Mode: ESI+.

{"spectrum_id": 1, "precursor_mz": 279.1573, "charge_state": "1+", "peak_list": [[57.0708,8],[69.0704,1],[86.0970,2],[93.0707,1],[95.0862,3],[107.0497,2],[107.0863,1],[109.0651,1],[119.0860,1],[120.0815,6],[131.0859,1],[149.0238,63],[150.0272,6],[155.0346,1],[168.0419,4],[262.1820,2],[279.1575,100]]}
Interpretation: C14H24NaO4+; most likely C14H24O4 as [M+Na]+. No structure assigned. Elutes at 11.8 min.

{"spectrum_id": 2, "precursor_mz": 457.1477, "charge_state": "1+", "peak_list": [[84.0816,5],[217.0477,8,"C10H10NaO4+"],[231.0641,2],[232.0712,68,"C11H13NaO4+•"],[233.0758,11],[247.0584,2],[457.1485,100,"C22H26NaO9+ precursor"]]}
Interpretation: C22H26NaO9+; most likely C22H26O9 as [M+Na]+. No structure assigned. Elutes at 11.9 min.

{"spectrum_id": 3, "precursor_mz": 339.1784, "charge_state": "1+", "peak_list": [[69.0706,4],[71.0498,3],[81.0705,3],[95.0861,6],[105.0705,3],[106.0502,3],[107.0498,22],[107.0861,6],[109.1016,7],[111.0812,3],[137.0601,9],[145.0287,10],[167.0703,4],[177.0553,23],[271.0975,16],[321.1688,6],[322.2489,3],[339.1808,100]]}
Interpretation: Losses from the precursor: H2O to 321.1688. By mass alone: 111.0812 C7H11O+, 109.1016 C8H13+, 107.0861 C8H11+, 107.0498 C7H7O+, 106.0502 C3H8NO3+, 105.0705 C8H9+, 95.0861 C7H11+, 81.0705 C6H9+, 71.0498 C4H7O+, 69.0706 C5H9+. Elutes at 11.9 min.

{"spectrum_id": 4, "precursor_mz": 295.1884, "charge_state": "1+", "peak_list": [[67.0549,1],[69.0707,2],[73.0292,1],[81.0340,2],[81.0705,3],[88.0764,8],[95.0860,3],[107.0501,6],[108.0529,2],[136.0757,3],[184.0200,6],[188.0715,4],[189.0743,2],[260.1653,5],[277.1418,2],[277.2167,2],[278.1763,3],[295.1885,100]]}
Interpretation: By mass alone: 95.0860 C7H11+, 88.0764 C4H10NO+, 81.0705 C6H9+, 81.0340 C5H5O+, 73.0292 C3H5O2+, 69.0707 C5H9+, 67.0549 C5H7+. Elutes at 11.8 min.

{"spectrum_id": 5, "precursor_mz": 383.2046, "charge_state": "1+", "peak_list": [[81.0708,1,"C6H9+"],[93.0707,2,"C7H9+"],[95.0864,1,"C7H11+"],[107.0500,1,"C7H7O+"],[107.0865,1,"C8H11+"],[109.1017,1,"C8H13+"],[119.0864,1,"C9H11+"],[121.1020,1,"C9H13+"],[128.0329,1],[181.0853,1,"C8H14NaO3+"],[195.1005,1,"C9H16NaO3+"],[211.0965,1],[347.1850,1],[365.1948,10,"C18H30NaO6+ (loss of H2O)"],[365.2353,1],[366.1989,2],[366.2336,1],[383.2066,100,"C18H32NaO7+ precursor"]]}
Interpretation: Tentative composition C18H32NaO7+. Elutes at 11.9 min.

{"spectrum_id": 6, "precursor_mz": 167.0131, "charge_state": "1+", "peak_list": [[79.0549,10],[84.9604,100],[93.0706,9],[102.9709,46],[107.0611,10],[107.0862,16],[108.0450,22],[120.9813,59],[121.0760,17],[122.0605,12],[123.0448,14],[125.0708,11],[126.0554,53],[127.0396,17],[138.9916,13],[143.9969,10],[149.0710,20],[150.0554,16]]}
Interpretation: No annotation. Elutes at 11.8 min.

{"spectrum_id": 7, "precursor_mz": 581.2366, "charge_state": "1+", "peak_list": [[93.0707,1],[107.0498,1,"C7H7O+"],[111.0423,2,"C4H8NaO2+"],[144.0813,1],[159.0422,20,"C8H8NaO2+"],[160.0459,2],[204.1838,1],[312.1551,1],[369.1317,1],[384.1547,4],[385.1575,1],[581.2380,100,"C30H38NaO10+ precursor"]]}
Interpretation: [M+Na]+ of C30H38O10; best candidate, uncertain: COc1cc(CC(CO)C(CO)Cc2ccc(OC(CO)C(O)c3ccc(O)c(OC)c3)c(OC)c2)ccc1O. Likely class: Dibenzylbutane lignans. Elutes at 11.8 min.
Possible structures for C30H38O10 [M+Na]+ (probability): 0.52 COc1cc(CC(CO)C(CO)Cc2ccc(OC(CO)C(O)c3ccc(O)c(OC)c3)c(OC)c2)ccc1O; 0.48 not listed

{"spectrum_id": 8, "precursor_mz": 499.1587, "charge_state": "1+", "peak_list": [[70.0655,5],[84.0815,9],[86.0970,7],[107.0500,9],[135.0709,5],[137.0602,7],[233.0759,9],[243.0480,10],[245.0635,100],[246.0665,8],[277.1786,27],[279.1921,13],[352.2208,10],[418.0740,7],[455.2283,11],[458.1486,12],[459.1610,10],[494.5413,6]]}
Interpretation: Composition C24H28NaO10+; not identified further. This ion alone may not settle the call. Elutes at 11.9 min.

{"spectrum_id": 9, "precursor_mz": 493.2229, "charge_state": "1+", "peak_list": [[91.0549,5,"C7H7+"],[107.0497,7,"C7H7O+"],[121.0656,10,"C8H9O+"],[137.0602,100,"C8H9O2+"],[138.0633,8],[151.0760,25,"C9H11O2+"],[161.0600,7,"C10H9O2+"],[163.0761,15,"C10H11O2+"],[167.0708,7,"C9H11O3+"],[201.0546,7],[227.1074,7,"C15H15O2+"],[253.0854,6],[255.1018,7],[285.1131,6,"C17H17O4+"],[287.0923,5,"C16H15O5+"],[287.1282,19],[351.1601,8,"C22H23O4+"],[475.2118,6]]}
Interpretation: C29H33O7+; most likely C29H32O7 as [M+H]+. No structure assigned. Elutes at 11.9 min.

{"spectrum_id": 10, "precursor_mz": 509.2003, "charge_state": "1+", "peak_list": [[107.0498,100,"C7H7O+"],[355.1373,5,"C15H24NaO8+"],[509.2010,93,"C23H34NaO11+ precursor"]]}
Interpretation: C23H34NaO11+; most likely C23H34O11 as [M+Na]+. No structure assigned. This ion alone may not settle the call. Elutes at 11.9 min.

{"spectrum_id": 11, "precursor_mz": 207.0656, "charge_state": "1+", "peak_list": [[84.9604,85],[91.0549,40,"C7H7+"],[102.9709,38],[119.0497,44,"C8H7O+ (loss of C3H4O3)"],[120.9813,42],[121.0654,15,"C8H9O+ (loss of C3H2O3)"],[143.9972,39],[147.0446,34,"C9H7O2+ (loss of C2H4O2)"],[149.0238,19,"C8H5O3+ (loss of C3H6O)"],[149.0601,11,"C9H9O2+ (loss of C2H2O2)"],[151.0758,13,"C9H11O2+ (loss of C2O2)"],[164.0474,27,"C9H8O3+•"],[175.0395,31,"C10H7O3+ (loss of CH4O)"],[179.0705,29,"C10H11O3+ (loss of CO)"],[190.0874,15],[190.1060,12],[192.0420,17,"C10H8O4+•"],[207.0651,100,"C11H11O4+ precursor"]]}
Interpretation: Composition C11H11O4+; not identified further. Elutes at 11.8 min.

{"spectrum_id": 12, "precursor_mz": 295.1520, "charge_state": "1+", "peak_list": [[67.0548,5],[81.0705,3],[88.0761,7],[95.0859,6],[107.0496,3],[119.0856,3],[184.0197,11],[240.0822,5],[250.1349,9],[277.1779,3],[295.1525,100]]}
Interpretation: Composition C14H24NaO5+; not identified further. This scan alone may not settle the call. Elutes at 11.9 min.

{"spectrum_id": 13, "precursor_mz": 352.0950, "charge_state": "1+", "peak_list": [[53.0400,1],[81.0704,2,"C6H9+"],[107.0499,15,"C7H7O+"],[107.9569,2],[113.9496,1],[121.0647,2,"C8H9O+"],[137.0605,2,"C8H9O2+"],[159.0920,2],[167.0704,3,"C9H11O3+"],[187.0867,2],[188.0712,3,"C11H10NO2+"],[191.0704,9,"C11H11O3+"],[293.1260,1],[294.1119,2],[321.1113,6],[352.0948,100,"C18H19KNO4+ precursor"]]}
Interpretation: Tentative composition C18H19KNO4+. This ion alone may not settle the call. Elutes at 11.8 min.

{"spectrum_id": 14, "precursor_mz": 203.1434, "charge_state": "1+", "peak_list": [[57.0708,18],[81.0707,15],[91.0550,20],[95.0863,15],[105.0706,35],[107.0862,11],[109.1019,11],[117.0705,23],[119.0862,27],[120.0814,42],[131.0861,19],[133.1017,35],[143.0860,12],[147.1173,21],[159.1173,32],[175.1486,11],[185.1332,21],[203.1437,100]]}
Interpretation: Losses from the precursor: H2O to 185.1332, CO to 175.1486. By mass alone: 159.1173 C12H15+, 147.1173 C11H15+, 143.0860 C11H11+, 133.1017 C10H13+, 131.0861 C10H11+, 119.0862 C9H11+, 117.0705 C9H9+, 109.1019 C8H13+, 107.0862 C8H11+, 105.0706 C8H9+, 95.0863 C7H11+, 91.0550 C7H7+, 81.0707 C6H9+. Elutes at 11.9 min.

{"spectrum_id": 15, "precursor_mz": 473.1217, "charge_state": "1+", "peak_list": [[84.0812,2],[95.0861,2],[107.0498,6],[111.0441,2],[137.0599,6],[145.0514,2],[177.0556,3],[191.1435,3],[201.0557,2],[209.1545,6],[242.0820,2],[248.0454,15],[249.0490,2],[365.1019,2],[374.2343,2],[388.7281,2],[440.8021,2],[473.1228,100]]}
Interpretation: By mass alone: 145.0514 C7H5N4+, 107.0498 C7H7O+, 95.0861 C7H11+, 84.0812 C5H10N+. Elutes at 11.9 min.

{"spectrum_id": 16, "precursor_mz": 777.3096, "charge_state": "1+", "peak_list": [[62.0015,2],[97.0296,2],[104.8609,2],[107.0498,56,"C7H7O+"],[137.0609,2,"C8H9O2+"],[159.0422,37,"C8H8NaO2+"],[160.8884,2],[167.0715,2],[175.0372,14,"C8H8NaO3+"],[213.0919,2],[322.0671,2],[351.0849,3,"C18H16NaO6+"],[397.1625,17],[518.8785,2],[556.4360,2],[597.4088,2],[630.1980,2],[777.3129,100,"C40H50NaO14+ precursor"]]}
Interpretation: Tentative composition C40H50NaO14+. Elutes at 11.9 min.
Possible structures for C40H50O14 [M+Na]+ (probability): 0.06 COc1cc(C(O)C(CO)Oc2ccc(CC(CO)C(CO)Cc3ccc(OC(CO)C(O)c4ccc(O)c(OC)c4)c(OC)c3)cc2OC)ccc1O; 0.05 COc1cc(CC(CO)C(CO)Cc2ccc(OC(CO)C(O)c3ccc(OC(CO)C(O)c4ccc(O)c(OC)c4)c(OC)c3)c(OC)c2)ccc1O (in silico); 0.04 COc1cc(CC(O)(CO)C(CO)Cc2ccc(O)c(OCOc3ccc(CC(CO)C(O)(CO)Cc4ccc(O)c(OC)c4)cc3OC)c2)ccc1O; 0.85 not listed

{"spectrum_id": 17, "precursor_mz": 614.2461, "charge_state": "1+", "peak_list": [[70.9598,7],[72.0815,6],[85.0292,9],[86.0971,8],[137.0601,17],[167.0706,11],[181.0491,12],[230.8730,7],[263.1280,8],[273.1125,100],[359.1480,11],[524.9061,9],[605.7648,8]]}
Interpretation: C28H40NO14+; most likely C28H36O14 as [M+NH4]+. No structure assigned. Elutes at 11.8 min.

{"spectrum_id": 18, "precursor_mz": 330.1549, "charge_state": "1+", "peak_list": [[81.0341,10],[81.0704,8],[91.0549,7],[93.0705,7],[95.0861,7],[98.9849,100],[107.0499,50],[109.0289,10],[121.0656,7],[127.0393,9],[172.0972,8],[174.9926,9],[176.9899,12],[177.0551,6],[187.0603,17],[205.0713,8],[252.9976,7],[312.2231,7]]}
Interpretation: Composition C15H24NO7+; not identified further. This scan alone may not settle the call. Elutes at 11.9 min.

{"spectrum_id": 19, "precursor_mz": 436.2185, "charge_state": "1+", "peak_list": [[105.0705,18,"C8H9+"],[106.0420,16,"C7H6O+•"],[121.0653,21,"C8H9O+"],[133.0654,20,"C9H9O+"],[137.0602,13,"C8H9O2+"],[149.0602,30,"C9H9O2+"],[150.0636,19],[153.1279,15,"C10H17O+"],[165.0916,19,"C10H13O2+"],[167.0706,11,"C9H11O3+"],[177.0551,15,"C10H9O3+"],[181.0501,19,"C9H9O4+"],[181.0863,13,"C10H13O3+"],[193.0865,59,"C11H13O3+"],[209.0814,52,"C11H13O4+"],[210.0849,48],[211.0975,100,"C11H15O4+"],[225.0759,11]]}
Interpretation: C19H34NO10+; most likely C19H30O10 as [M+NH4]+. No structure assigned. Elutes at 11.9 min.

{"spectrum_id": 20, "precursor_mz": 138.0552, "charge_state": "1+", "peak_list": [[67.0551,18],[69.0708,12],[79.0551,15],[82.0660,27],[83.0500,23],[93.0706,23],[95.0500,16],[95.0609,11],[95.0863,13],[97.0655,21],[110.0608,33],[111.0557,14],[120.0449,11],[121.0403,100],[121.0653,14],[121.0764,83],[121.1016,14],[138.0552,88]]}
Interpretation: Tentative composition C7H8NO2+. Elutes at 12.0 min.

{"spectrum_id": 21, "precursor_mz": 764.3127, "charge_state": "1+", "peak_list": [[103.0549,13,"C8H7+"],[131.0500,22,"C9H7O+"],[137.0602,51,"C8H9O2+"],[151.0395,70,"C8H7O3+"],[153.0557,20,"C8H9O3+"],[163.0755,16,"C10H11O2+"],[167.0706,16,"C9H11O3+"],[175.0751,5],[181.0498,24,"C9H9O4+"],[191.0709,82,"C11H11O3+"],[192.0734,6],[263.0922,16,"C14H15O5+"],[307.0991,11],[339.1245,25,"C20H19O5+"],[341.1412,5,"C20H21O5+"],[369.1352,22,"C21H21O6+"],[387.1449,100,"C21H23O7+"],[388.1470,21]]}
Interpretation: Tentatively COc1cc(C2OC(c3cc(OC)c(OC(CO)C(O)c4ccc(OC5OC(CO)C(O)C(O)C5O)c(OC)c4)c(OC)c3)C3COCC23)ccc1O or a related isomer (C37H46O16, [M+NH4]+). Likely class: Lignan glycosides. Elutes at 11.8 min.

{"spectrum_id": 22, "precursor_mz": 283.1909, "charge_state": "1+", "peak_list": [[67.0549,21,"C5H7+"],[69.0706,20,"C5H9+"],[79.0549,17,"C6H7+"],[81.0707,30,"C6H9+"],[89.0605,100],[93.0706,31,"C7H9+"],[95.0862,24,"C7H11+"],[107.0860,22,"C8H11+"],[114.9618,100],[121.0653,25,"C8H9O+"],[121.1018,17,"C9H13+"],[131.0496,22,"C9H7O+"],[133.0867,51],[147.0446,38,"C9H7O2+"],[171.0247,34],[177.1125,18],[239.1496,28],[265.1807,32,"C16H25O3+ (loss of H2O)"]]}
Interpretation: C16H27O4+; most likely C16H26O4 as [M+H]+. No structure assigned. Elutes at 11.9 min.

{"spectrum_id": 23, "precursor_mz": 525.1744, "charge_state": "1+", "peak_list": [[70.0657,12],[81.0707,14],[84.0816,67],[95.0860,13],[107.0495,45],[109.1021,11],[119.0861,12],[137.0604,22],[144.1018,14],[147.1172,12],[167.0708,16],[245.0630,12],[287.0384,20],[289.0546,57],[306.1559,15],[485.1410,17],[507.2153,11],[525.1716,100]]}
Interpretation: By mass alone: 147.1172 C11H15+, 137.0604 C8H9O2+, 119.0861 C9H11+, 109.1021 C8H13+, 107.0495 C7H7O+, 95.0860 C7H11+, 84.0816 C5H10N+, 81.0707 C6H9+, 70.0657 C4H8N+. Elutes at 11.9 min.

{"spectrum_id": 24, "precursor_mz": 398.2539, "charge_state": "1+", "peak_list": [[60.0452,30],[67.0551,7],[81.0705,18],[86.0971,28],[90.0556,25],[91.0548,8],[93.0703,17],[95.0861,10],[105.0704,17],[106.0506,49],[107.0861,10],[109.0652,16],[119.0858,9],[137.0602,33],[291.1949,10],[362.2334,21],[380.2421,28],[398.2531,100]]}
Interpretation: Losses from the precursor: 2 H2O to 362.2334. By mass alone: 119.0858 C9H11+, 109.0652 C7H9O+, 107.0861 C8H11+, 106.0506 C3H8NO3+, 105.0704 C8H9+, 95.0861 C7H11+, 93.0703 C7H9+, 91.0548 C7H7+, 90.0556 C3H8NO2+, 86.0971 C5H12N+, 81.0705 C6H9+. Elutes at 11.8 min.

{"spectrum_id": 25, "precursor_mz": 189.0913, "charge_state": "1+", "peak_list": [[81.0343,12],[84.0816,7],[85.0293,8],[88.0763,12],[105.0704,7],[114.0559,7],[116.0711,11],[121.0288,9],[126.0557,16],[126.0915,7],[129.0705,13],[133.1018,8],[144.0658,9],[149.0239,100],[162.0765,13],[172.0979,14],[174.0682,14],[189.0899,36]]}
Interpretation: Tentative composition C12H13O2+. Much of the strong signal is not assigned to this ion. Elutes at 11.9 min.

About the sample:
Organism: Cyrtopodium glutiniferum
Acquired on: Q Exactive Plus
Preparation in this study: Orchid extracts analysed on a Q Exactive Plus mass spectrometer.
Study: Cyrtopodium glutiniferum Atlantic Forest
